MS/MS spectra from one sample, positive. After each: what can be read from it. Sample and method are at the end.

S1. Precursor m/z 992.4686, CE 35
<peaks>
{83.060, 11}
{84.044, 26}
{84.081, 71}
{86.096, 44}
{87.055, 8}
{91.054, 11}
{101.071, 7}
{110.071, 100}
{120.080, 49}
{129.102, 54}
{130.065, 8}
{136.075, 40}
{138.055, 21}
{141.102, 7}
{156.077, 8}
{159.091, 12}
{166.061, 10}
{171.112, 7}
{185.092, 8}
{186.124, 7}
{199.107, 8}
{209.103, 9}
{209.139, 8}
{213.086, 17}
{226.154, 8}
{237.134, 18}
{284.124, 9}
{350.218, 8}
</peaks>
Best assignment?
Small ions: 171.112 C8H15N2O2+, 159.091 C10H11N2+, 156.077 C6H10N3O2+, 141.102 C7H13N2O+, 138.055 C7H8NO2+, 136.075 C8H10NO+, 130.065 C9H8N+, 129.102 C6H13N2O+, 120.080 C8H10N+, 110.071 C5H8N3+, 101.071 C4H9N2O+, 91.054 C7H7+, 87.055 C3H7N2O+, 86.096 C5H12N+, 84.081 C5H10N+, 84.044 C4H6NO+, 83.060 C4H7N2+. Elutes at 462 s.

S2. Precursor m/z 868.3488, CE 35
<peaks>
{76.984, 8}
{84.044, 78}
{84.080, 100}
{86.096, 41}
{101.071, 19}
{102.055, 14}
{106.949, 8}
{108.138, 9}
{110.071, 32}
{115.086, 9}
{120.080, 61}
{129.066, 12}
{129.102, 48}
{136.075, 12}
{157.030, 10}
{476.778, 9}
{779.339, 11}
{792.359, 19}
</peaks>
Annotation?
Small ions: 136.075 C8H10NO+, 129.102 C6H13N2O+, 129.066 C5H9N2O2+, 120.080 C8H10N+, 115.086 C5H11N2O+, 110.071 C5H8N3+, 102.055 C4H8NO2+, 101.071 C4H9N2O+, 86.096 C5H12N+, 84.080 C5H10N+, 84.044 C4H6NO+. Elutes at 472 s.

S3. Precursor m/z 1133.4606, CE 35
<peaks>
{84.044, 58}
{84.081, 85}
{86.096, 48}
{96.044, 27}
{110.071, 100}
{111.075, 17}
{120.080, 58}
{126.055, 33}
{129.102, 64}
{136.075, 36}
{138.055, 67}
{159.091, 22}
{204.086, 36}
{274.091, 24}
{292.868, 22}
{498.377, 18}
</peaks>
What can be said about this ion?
Small ions: 159.091 C10H11N2+, 138.055 C7H8NO2+, 136.075 C8H10NO+, 129.102 C6H13N2O+, 126.055 C6H8NO2+, 120.080 C8H10N+, 110.071 C5H8N3+, 96.044 C5H6NO+, 86.096 C5H12N+, 84.081 C5H10N+, 84.044 C4H6NO+. Elutes at 462 s.

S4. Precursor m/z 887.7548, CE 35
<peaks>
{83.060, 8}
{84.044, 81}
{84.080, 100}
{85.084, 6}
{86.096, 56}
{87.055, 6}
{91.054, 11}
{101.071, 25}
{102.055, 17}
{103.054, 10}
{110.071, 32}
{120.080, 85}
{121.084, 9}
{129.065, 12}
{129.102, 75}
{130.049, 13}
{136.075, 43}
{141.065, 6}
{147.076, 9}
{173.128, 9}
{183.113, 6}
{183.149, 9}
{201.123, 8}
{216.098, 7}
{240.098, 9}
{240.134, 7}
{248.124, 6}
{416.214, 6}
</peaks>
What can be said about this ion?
Small ions: 173.128 C8H17N2O2+, 147.076 C5H11N2O3+, 141.065 C6H9N2O2+, 136.075 C8H10NO+, 130.049 C5H8NO3+, 129.102 C6H13N2O+, 129.065 C5H9N2O2+, 120.080 C8H10N+, 110.071 C5H8N3+, 103.054 C8H7+, 102.055 C4H8NO2+, 101.071 C4H9N2O+, 91.054 C7H7+, 87.055 C3H7N2O+, 86.096 C5H12N+, 84.080 C5H10N+, 84.044 C4H6NO+, 83.060 C4H7N2+. Elutes at 471 s.

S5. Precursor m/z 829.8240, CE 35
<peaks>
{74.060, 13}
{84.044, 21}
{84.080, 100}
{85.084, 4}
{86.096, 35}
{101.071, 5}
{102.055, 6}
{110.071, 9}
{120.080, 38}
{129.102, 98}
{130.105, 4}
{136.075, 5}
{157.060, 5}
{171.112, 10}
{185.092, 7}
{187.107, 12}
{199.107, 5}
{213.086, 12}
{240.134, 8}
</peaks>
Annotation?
Small ions: 171.112 C8H15N2O2+, 129.102 C6H13N2O+, 120.080 C8H10N+, 110.071 C5H8N3+, 102.055 C4H8NO2+, 101.071 C4H9N2O+, 86.096 C5H12N+, 84.080 C5H10N+, 84.044 C4H6NO+, 74.060 C3H8NO+. The spectrum may be mixed. Elutes at 459 s.

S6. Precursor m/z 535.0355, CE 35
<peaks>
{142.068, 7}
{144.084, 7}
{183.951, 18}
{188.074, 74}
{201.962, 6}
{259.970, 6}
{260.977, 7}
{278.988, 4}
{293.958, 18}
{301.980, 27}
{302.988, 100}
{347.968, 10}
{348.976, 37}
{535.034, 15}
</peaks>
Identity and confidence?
Candidate ion formulas, none certain: C22H16N4NaO7S2+ (100% of fragment height). Elutes at 466 s.

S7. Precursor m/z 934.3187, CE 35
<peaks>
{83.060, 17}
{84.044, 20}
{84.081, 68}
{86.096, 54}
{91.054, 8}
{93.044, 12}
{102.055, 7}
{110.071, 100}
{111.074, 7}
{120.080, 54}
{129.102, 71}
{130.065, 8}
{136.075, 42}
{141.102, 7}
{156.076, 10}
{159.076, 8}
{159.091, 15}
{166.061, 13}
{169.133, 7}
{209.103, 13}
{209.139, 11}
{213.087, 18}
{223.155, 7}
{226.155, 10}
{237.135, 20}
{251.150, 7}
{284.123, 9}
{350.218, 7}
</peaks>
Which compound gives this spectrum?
Small ions: 169.133 C9H17N2O+, 159.091 C10H11N2+, 159.076 C6H11N2O3+, 156.076 C6H10N3O2+, 141.102 C7H13N2O+, 136.075 C8H10NO+, 130.065 C9H8N+, 129.102 C6H13N2O+, 120.080 C8H10N+, 110.071 C5H8N3+, 102.055 C4H8NO2+, 93.044 C5H5N2+, 91.054 C7H7+, 86.096 C5H12N+, 84.081 C5H10N+, 84.044 C4H6NO+, 83.060 C4H7N2+. The spectrum may be mixed. Elutes at 459 s.

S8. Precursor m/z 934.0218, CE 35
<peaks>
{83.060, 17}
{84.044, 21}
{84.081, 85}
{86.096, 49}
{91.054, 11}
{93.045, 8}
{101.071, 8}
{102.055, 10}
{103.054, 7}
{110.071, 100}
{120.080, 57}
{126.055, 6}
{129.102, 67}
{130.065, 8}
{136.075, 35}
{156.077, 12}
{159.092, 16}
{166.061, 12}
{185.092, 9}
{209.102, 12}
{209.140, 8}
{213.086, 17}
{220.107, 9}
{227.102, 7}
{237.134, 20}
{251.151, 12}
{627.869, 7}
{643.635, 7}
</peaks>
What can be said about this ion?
Small ions: 159.092 C10H11N2+, 156.077 C6H10N3O2+, 136.075 C8H10NO+, 130.065 C9H8N+, 129.102 C6H13N2O+, 126.055 C6H8NO2+, 120.080 C8H10N+, 110.071 C5H8N3+, 103.054 C8H7+, 102.055 C4H8NO2+, 101.071 C4H9N2O+, 93.045 C5H5N2+, 91.054 C7H7+, 86.096 C5H12N+, 84.081 C5H10N+, 84.044 C4H6NO+, 83.060 C4H7N2+. Elutes at 462 s.

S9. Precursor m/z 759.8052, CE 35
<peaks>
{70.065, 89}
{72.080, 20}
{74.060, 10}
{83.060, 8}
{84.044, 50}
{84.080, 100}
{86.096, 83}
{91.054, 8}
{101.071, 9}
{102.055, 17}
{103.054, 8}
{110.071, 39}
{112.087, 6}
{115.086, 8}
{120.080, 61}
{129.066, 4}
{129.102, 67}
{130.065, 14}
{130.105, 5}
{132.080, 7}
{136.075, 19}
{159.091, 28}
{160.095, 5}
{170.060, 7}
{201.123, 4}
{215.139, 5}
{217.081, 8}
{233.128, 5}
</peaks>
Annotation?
Small ions: 159.091 C10H11N2+, 136.075 C8H10NO+, 132.080 C9H10N+, 130.065 C9H8N+, 129.102 C6H13N2O+, 120.080 C8H10N+, 115.086 C5H11N2O+, 112.087 C5H10N3+, 110.071 C5H8N3+, 103.054 C8H7+, 102.055 C4H8NO2+, 101.071 C4H9N2O+, 91.054 C7H7+, 86.096 C5H12N+, 84.080 C5H10N+, 84.044 C4H6NO+, 83.060 C4H7N2+, 74.060 C3H8NO+, 72.080 C4H10N+, 70.065 C4H8N+. Candidate ion formulas, none certain: C51H103N2O+ (87% of fragment height). Elutes at 472 s.

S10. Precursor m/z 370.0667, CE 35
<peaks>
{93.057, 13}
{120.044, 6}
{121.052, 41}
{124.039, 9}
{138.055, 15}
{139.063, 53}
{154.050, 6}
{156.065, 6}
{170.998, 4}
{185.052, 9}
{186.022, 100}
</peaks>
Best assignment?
[M+H]+ of C15H13F2N3O4S; a weak lead is COc1c(CS(=O)c2nc3ccc(OC(F)F)cc3[nH]2)[nH]ccc1=O or something close to it. Likely class: Benzimidazoles. Elutes at 476 s.
Structure candidates for C15H13F2N3O4S [M+H]+, most likely first: COc1c(CS(=O)c2nc3ccc(OC(F)F)cc3[nH]2)[nH]ccc1=O, p=0.37; COc1ccnc(CS(=O)c2nc3ccc(OC(F)F)cc3[nH]2)c1O (in silico), p=0.04; not listed, p=0.59
Peaks: m/z 185.052 C8H7F2N2O+; m/z 139.063 C7H9NO2+•; m/z 138.055 C7H8NO2+; m/z 124.039 C6H6NO2+; m/z 121.052 C7H7NO+•; m/z 120.044 C7H6NO+; m/z 93.057 C6H7N+•

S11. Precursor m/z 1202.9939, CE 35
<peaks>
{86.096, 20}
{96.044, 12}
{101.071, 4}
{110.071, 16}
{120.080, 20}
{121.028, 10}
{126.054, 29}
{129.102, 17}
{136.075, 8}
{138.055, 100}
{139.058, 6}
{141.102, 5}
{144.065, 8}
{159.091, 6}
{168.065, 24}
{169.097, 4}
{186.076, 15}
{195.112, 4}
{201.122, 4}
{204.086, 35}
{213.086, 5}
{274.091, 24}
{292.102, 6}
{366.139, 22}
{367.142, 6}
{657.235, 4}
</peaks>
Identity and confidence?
Small ions: 168.065 C8H10NO3+, 159.091 C10H11N2+, 144.065 C6H10NO3+, 141.102 C7H13N2O+, 138.055 C7H8NO2+, 136.075 C8H10NO+, 129.102 C6H13N2O+, 126.054 C6H8NO2+, 120.080 C8H10N+, 110.071 C5H8N3+, 96.044 C5H6NO+, 86.096 C5H12N+. Elutes at 466 s.

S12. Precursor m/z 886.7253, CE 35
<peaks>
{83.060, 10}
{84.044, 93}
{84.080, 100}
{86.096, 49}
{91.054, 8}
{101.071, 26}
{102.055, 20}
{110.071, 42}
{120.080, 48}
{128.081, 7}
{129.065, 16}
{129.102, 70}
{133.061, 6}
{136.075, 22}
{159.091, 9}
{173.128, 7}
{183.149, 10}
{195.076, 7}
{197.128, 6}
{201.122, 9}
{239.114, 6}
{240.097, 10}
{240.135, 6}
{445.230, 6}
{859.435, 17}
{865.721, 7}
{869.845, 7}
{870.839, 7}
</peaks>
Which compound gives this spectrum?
Small ions: 173.128 C8H17N2O2+, 159.091 C10H11N2+, 136.075 C8H10NO+, 129.102 C6H13N2O+, 129.065 C5H9N2O2+, 128.081 C5H10N3O+, 120.080 C8H10N+, 110.071 C5H8N3+, 102.055 C4H8NO2+, 101.071 C4H9N2O+, 91.054 C7H7+, 86.096 C5H12N+, 84.080 C5H10N+, 84.044 C4H6NO+, 83.060 C4H7N2+. Elutes at 472 s.

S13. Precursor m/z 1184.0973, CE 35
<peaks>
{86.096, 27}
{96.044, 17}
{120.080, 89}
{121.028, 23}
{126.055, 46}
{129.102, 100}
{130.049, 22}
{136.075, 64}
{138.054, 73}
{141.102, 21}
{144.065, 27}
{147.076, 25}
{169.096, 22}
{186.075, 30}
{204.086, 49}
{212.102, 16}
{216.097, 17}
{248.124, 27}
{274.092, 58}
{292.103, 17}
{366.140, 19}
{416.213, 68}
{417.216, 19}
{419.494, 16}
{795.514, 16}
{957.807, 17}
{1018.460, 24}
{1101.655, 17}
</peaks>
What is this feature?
Small ions: 169.096 C8H13N2O2+, 147.076 C5H11N2O3+, 144.065 C6H10NO3+, 141.102 C7H13N2O+, 138.054 C7H8NO2+, 136.075 C8H10NO+, 130.049 C5H8NO3+, 129.102 C6H13N2O+, 126.055 C6H8NO2+, 120.080 C8H10N+, 96.044 C5H6NO+, 86.096 C5H12N+. The spectrum may be mixed. Elutes at 463 s.

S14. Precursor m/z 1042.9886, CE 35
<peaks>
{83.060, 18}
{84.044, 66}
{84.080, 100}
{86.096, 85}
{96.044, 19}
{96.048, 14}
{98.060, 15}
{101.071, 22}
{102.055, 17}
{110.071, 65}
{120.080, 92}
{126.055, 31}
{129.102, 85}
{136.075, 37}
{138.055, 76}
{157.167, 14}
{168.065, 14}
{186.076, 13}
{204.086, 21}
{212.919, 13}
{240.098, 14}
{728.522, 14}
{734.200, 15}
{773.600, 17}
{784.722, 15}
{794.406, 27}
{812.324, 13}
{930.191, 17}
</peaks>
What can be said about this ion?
Small ions: 168.065 C8H10NO3+, 138.055 C7H8NO2+, 136.075 C8H10NO+, 129.102 C6H13N2O+, 126.055 C6H8NO2+, 120.080 C8H10N+, 110.071 C5H8N3+, 102.055 C4H8NO2+, 101.071 C4H9N2O+, 98.060 C5H8NO+, 96.044 C5H6NO+, 86.096 C5H12N+, 84.080 C5H10N+, 84.044 C4H6NO+, 83.060 C4H7N2+. Elutes at 477 s.

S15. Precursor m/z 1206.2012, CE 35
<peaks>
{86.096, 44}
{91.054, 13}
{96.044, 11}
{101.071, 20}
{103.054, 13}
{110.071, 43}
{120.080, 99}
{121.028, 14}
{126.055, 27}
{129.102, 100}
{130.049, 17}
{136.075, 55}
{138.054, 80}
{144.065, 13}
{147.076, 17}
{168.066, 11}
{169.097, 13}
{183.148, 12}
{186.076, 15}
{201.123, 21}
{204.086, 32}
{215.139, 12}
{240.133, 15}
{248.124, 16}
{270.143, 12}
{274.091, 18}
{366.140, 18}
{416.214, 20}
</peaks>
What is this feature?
Small ions: 169.097 C8H13N2O2+, 147.076 C5H11N2O3+, 144.065 C6H10NO3+, 138.054 C7H8NO2+, 136.075 C8H10NO+, 130.049 C5H8NO3+, 129.102 C6H13N2O+, 126.055 C6H8NO2+, 120.080 C8H10N+, 110.071 C5H8N3+, 103.054 C8H7+, 101.071 C4H9N2O+, 96.044 C5H6NO+, 91.054 C7H7+, 86.096 C5H12N+. Elutes at 477 s.

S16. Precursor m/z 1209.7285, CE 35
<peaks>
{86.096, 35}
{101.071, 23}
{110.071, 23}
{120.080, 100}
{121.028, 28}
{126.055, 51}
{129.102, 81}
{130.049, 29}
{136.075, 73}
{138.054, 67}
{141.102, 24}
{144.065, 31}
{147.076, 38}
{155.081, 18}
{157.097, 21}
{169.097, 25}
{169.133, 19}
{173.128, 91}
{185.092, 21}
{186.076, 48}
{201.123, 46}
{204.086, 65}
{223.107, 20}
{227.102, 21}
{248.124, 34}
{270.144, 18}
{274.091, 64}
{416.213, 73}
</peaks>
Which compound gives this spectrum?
Small ions: 173.128 C8H17N2O2+, 169.133 C9H17N2O+, 169.097 C8H13N2O2+, 157.097 C7H13N2O2+, 155.081 C7H11N2O2+, 147.076 C5H11N2O3+, 144.065 C6H10NO3+, 141.102 C7H13N2O+, 138.054 C7H8NO2+, 136.075 C8H10NO+, 130.049 C5H8NO3+, 129.102 C6H13N2O+, 126.055 C6H8NO2+, 120.080 C8H10N+, 110.071 C5H8N3+, 101.071 C4H9N2O+, 86.096 C5H12N+. The spectrum may be mixed. Elutes at 462 s.

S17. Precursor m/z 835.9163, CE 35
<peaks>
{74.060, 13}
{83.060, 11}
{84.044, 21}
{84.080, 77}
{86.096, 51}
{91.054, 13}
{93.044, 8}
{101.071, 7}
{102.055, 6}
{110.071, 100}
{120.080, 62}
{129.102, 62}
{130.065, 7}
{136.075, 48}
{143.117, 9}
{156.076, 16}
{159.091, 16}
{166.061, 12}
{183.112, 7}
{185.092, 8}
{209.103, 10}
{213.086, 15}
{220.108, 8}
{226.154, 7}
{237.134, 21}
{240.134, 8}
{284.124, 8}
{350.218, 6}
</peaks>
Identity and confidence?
Small ions: 159.091 C10H11N2+, 156.076 C6H10N3O2+, 143.117 C7H15N2O+, 136.075 C8H10NO+, 130.065 C9H8N+, 129.102 C6H13N2O+, 120.080 C8H10N+, 110.071 C5H8N3+, 102.055 C4H8NO2+, 101.071 C4H9N2O+, 93.044 C5H5N2+, 91.054 C7H7+, 86.096 C5H12N+, 84.080 C5H10N+, 84.044 C4H6NO+, 83.060 C4H7N2+, 74.060 C3H8NO+. The spectrum may be mixed. Elutes at 458 s.

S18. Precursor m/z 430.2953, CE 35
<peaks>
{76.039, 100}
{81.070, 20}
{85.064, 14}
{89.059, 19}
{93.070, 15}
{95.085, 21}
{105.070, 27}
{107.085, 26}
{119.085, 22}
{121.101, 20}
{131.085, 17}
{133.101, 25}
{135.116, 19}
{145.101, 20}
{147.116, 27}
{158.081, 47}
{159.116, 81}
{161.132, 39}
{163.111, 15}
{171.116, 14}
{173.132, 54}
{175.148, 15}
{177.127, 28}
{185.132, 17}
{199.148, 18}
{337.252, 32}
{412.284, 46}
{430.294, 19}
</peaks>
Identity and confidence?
Likely glycohyocholic acid, CC(CCC(=O)NCC(=O)O)C1CCC2C3C(O)C(O)C4CC(O)CCC4(C)C3CCC12C or a close isomer (C26H43NO6, [M+H-2H2O]+). Likely class: Steroids and steroid derivatives. Elutes at 465 s.
Structure candidates for C26H43NO6 [M+H-2H2O]+, most likely first: glycohyocholic acid, CC(CCC(=O)NCC(=O)O)C1CCC2C3C(O)C(O)C4CC(O)CCC4(C)C3CCC12C, p=0.43; not listed, p=0.57
Peaks: m/z 430.294 C26H40NO4+ precursor; m/z 412.284 C26H38NO3+ loss of H2O; m/z 337.252 C24H33O+ loss of C2H7NO3; m/z 199.148 C15H19+; m/z 185.132 C14H17+; m/z 177.127 C12H17O+; m/z 175.148 C13H19+; m/z 173.132 C13H17+; m/z 171.116 C13H15+; m/z 163.111 C11H15O+; m/z 161.132 C12H17+; m/z 159.116 C12H15+; m/z 158.081 C7H12NO3+; m/z 147.116 C11H15+; m/z 145.101 C11H13+; m/z 135.116 C10H15+; m/z 133.101 C10H13+; m/z 131.085 C10H11+; m/z 121.101 C9H13+; m/z 119.085 C9H11+; m/z 107.085 C8H11+; m/z 105.070 C8H9+; m/z 95.085 C7H11+; m/z 93.070 C7H9+; m/z 85.064 C5H9O+; m/z 81.070 C6H9+; m/z 76.039 C2H6NO2+

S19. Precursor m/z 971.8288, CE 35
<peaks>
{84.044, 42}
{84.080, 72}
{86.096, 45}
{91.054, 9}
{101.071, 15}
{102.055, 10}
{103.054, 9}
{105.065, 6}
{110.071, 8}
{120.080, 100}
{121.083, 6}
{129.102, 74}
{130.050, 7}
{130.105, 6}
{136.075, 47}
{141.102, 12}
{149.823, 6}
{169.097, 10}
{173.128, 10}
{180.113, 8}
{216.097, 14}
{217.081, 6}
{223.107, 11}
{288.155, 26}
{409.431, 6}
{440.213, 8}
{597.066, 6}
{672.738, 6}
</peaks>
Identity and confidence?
Small ions: 173.128 C8H17N2O2+, 169.097 C8H13N2O2+, 141.102 C7H13N2O+, 136.075 C8H10NO+, 130.050 C5H8NO3+, 129.102 C6H13N2O+, 120.080 C8H10N+, 110.071 C5H8N3+, 105.065 C3H9N2O2+, 103.054 C8H7+, 102.055 C4H8NO2+, 101.071 C4H9N2O+, 91.054 C7H7+, 86.096 C5H12N+, 84.080 C5H10N+, 84.044 C4H6NO+. Elutes at 472 s.

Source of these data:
Species: Homo sapiens
Mass spectrometer: Thermo Orbitrap Fusion Lumos Tribrid
Study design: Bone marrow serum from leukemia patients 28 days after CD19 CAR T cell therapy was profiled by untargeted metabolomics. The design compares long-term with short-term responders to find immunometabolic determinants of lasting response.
Time: day 28 after CAR T infusion
Method: reversed-phase positive
Clinical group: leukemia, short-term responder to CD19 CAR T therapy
Treatment: CD19 CAR T cell therapy
Material: bone marrow serum
Project: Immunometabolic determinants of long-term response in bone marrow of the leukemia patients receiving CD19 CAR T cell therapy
